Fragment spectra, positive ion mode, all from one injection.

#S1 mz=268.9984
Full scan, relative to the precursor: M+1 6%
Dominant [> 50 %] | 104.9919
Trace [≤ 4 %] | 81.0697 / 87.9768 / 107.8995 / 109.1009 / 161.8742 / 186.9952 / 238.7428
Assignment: Likely salt cluster ion: C6H9O6Na4+. Observed at 8.1 min. Energy setting: 35.

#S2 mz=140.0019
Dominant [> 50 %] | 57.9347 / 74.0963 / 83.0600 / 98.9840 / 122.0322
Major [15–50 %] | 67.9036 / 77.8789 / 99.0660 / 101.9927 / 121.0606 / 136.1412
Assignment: Likely inorganic or metal-containing ion. This scan alone may not settle the call. The spectrum may be mixed. Observed at 8.2 min. Energy setting: 35.

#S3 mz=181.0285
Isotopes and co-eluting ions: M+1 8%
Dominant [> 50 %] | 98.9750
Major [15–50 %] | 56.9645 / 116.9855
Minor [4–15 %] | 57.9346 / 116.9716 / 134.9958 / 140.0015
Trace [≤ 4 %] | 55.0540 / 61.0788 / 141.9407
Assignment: Likely inorganic or metal-containing ion. Observed at 8.1 min. Energy setting: 35.

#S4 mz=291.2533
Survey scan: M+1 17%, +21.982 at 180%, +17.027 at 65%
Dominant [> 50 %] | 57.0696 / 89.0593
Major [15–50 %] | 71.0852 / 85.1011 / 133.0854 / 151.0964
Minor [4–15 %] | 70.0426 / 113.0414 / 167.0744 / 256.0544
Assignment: [M+H]+ of C16H34O4; probably 2-[2-(2-decoxyethoxy)ethoxy]ethanol, CCCCCCCCCCOCCOCCOCCO or a near isomer. Observed at 8.1 min. Energy setting: 35.
Ranked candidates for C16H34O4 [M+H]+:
- 72% 2-[2-(2-decoxyethoxy)ethoxy]ethanol, CCCCCCCCCCOCCOCCOCCO
- 3% 2-[2-[2-(8-methylnonoxy)ethoxy]ethoxy]ethanol, CC(C)CCCCCCCOCCOCCOCCO
- 25% not listed
Annotated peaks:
- 57.0696 = C4H9+
- 71.0852 = C5H11+
- 85.1011 = C6H13+
- 151.0964 = C6H15O4+

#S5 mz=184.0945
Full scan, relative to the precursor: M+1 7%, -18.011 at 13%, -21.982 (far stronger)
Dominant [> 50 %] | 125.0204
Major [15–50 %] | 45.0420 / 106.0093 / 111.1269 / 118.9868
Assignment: Composition C7H15NNaO3+; not identified further. This scan alone may not settle the call. Observed at 8.1 min. Energy setting: 35.
Ranked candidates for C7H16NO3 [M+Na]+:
- 24% Carnitine, C[N+](C)(C)CC(O)CC(=O)O
- 76% not listed
Annotated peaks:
- 125.0204 = C4H6NaO3+

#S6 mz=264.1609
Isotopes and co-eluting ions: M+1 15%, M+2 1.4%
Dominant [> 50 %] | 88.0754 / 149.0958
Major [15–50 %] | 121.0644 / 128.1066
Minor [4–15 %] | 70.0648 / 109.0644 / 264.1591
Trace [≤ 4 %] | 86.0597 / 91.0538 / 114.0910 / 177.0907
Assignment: Small ions: 149.0958 C10H13O+, 128.1066 C7H14NO+, 121.0644 C8H9O+, 109.0644 C7H9O+, 88.0754 C4H10NO+, 70.0648 C4H8N+. No confident formula. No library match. Observed at 8.1 min. Energy setting: 35.

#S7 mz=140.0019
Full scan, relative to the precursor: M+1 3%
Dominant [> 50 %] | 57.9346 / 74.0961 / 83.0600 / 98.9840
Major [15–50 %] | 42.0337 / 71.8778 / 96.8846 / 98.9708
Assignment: Likely inorganic or metal-containing ion. Observed at 8.1 min. Energy setting: 35.

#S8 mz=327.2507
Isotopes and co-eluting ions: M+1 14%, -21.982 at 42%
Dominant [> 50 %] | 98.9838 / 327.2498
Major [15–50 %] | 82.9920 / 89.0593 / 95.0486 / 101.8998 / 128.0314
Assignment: Small ions: 95.0486 C6H7O+, 89.0593 C4H9O2+. Formula candidates: C17H36NaO4+ 0.08. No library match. Observed at 8.1 min. Energy setting: 35.

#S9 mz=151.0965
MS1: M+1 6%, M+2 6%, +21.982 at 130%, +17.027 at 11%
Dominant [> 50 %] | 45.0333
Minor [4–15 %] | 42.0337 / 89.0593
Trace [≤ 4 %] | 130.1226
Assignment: Likely Triethylene glycol, OCCOCCOCCO (C6H14O4, [M+H]+). Observed at 8.1 min. Energy setting: 35.
Ranked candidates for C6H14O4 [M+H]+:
- 77% Triethylene glycol, OCCOCCOCCO
- 23% not listed
Annotated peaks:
- 45.0333 = C2H5O+
- 89.0593 = C4H9O2+

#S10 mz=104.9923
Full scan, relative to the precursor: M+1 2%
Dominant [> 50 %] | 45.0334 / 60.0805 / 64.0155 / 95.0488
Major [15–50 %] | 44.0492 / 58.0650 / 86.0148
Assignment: No confident formula. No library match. Observed at 8.1 min. Energy setting: 35.

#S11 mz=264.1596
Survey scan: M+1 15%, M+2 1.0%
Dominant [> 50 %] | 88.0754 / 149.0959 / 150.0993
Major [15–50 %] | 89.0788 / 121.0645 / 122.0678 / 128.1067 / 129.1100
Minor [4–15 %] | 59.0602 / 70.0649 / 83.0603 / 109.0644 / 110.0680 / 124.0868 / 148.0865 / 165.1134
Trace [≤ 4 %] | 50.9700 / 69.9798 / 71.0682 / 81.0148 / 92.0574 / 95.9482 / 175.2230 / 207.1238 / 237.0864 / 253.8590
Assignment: C15H22NO3+; most likely C15H21NO3 as [M+H]+. No structure assigned. Much of the strong signal is not assigned to this ion. Observed at 8.1 min. Energy setting: 35.

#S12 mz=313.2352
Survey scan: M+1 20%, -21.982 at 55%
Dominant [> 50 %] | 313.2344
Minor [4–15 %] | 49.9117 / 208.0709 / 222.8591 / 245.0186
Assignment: Composition C16H34NaO4+; not identified further. This ion alone may not settle the call. Observed at 8.1 min. Energy setting: 35.

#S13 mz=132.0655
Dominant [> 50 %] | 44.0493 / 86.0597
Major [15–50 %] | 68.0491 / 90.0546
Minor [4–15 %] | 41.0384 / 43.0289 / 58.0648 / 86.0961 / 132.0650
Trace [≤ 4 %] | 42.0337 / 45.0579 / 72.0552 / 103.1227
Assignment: Tentatively N-acetylalanine, CC(=O)NC(C)C(=O)O (C5H9NO3, [M+H]+). The spectrum may be mixed. Observed at 8.1 min. Energy setting: 35.
Ranked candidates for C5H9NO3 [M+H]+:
- 60% N-acetylalanine, CC(=O)NC(C)C(=O)O
- 40% not listed
Annotated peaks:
- 41.0384 = C3H5+
- 44.0493 = C2H6N+
- 58.0648 = C3H8N+
- 68.0491 = C4H6N+
- 86.0597 = C4H8NO+
- 90.0546 = C3H8NO2+
- 132.0650 = C5H10NO3+ (precursor)

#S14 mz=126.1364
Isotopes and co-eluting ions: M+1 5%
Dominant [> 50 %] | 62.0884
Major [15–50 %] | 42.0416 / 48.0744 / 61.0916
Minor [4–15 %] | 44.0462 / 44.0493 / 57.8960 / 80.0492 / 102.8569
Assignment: No confident formula. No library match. Observed at 8.1 min. Energy setting: 35.

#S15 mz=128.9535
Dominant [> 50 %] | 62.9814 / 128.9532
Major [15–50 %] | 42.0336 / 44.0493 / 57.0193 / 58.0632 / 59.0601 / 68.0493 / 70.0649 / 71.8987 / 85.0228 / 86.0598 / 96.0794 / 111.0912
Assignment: No confident formula. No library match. Observed at 8.1 min. Energy setting: 35.

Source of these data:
Organism or sample type: Homo sapiens
MS platform: Thermo Orbitrap Fusion Lumos Tribrid
Method: HILIC positive
Clinical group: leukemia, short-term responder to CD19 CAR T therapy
Treatment: CD19 CAR T cell therapy
Material: bone marrow serum
Time: day 28 after CAR T infusion
Sample metadata: sample source: Bone marrow serum
Project: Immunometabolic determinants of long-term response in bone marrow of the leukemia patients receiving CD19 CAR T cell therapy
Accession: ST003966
